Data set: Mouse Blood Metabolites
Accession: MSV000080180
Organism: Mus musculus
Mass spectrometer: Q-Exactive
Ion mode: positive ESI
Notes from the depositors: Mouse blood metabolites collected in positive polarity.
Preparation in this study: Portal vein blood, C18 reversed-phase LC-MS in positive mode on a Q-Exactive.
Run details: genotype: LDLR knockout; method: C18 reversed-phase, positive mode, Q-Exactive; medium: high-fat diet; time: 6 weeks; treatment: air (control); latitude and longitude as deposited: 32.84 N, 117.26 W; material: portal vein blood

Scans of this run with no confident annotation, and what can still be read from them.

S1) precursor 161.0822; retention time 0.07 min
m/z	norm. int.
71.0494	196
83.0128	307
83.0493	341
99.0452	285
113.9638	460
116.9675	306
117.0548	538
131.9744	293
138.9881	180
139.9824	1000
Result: Ion formula C8H9N4+; adduct and structure open. A better scan would help confirm this. Much of the strong signal is not assigned to this ion.

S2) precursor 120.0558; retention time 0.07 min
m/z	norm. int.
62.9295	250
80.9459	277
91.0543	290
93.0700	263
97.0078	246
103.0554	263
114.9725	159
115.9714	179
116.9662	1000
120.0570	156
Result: Tentative composition C6H6N3+. Possibly formed in the source. Much of the strong signal is not assigned to this ion.

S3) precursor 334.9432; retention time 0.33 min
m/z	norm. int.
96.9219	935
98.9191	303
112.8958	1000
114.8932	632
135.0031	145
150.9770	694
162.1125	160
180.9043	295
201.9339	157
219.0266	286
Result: Likely inorganic or metal-containing ion. Estimated probability 0.65.

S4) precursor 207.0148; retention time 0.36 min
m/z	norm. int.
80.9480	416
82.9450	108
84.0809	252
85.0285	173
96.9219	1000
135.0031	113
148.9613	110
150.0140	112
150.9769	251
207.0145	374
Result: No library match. No formula scored well. Low-mass fragments fit 85.0285 C4H5O2+.

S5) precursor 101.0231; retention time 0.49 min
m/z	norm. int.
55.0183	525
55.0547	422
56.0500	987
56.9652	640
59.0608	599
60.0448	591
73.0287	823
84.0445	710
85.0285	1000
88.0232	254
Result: Tentative composition C4H5O3+. The call may need more than this one scan. Much of the strong signal is not assigned to this ion.

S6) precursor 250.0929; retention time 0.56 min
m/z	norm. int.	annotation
86.0964	10
118.0863	13
136.0621	1000	C5H6N5+ (C5H6O3 lost)
137.0461	187	C5H5N4O+ (C5H7NO2 lost)
137.0662	60
165.0096	13
222.0437	26
232.0835	10
240.0551	13
250.0933	185	C10H12N5O3+ precursor
Result: Ion formula C10H12N5O3+; adduct and structure open. Estimated probability 1.00.
Possible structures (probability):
  Adenosine, Nc1ncnc2c1ncn2C1OC(CO)C(O)C1O as [M+H-H2O]+ (0.30)
  Nc1ncnc2c1ncn2C1OC(CO)=CC1O as [M+H]+ (0.07)
  5-(6-aminopurin-9-yl)-3-hydroxyoxolane-2-carbaldehyde, Nc1ncnc2c1ncn2C1CC(O)C(C=O)O1 as [M+H]+ (0.05)
  something else (0.58)

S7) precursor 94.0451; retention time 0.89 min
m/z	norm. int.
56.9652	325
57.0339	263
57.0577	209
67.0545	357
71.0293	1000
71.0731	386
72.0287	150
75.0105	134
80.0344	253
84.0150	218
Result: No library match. No formula scored well.

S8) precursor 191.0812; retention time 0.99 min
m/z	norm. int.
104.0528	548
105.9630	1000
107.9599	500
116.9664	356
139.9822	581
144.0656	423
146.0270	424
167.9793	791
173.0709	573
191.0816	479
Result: Tentative composition C10H11N2O2+. Much of the strong signal is not assigned to this ion.
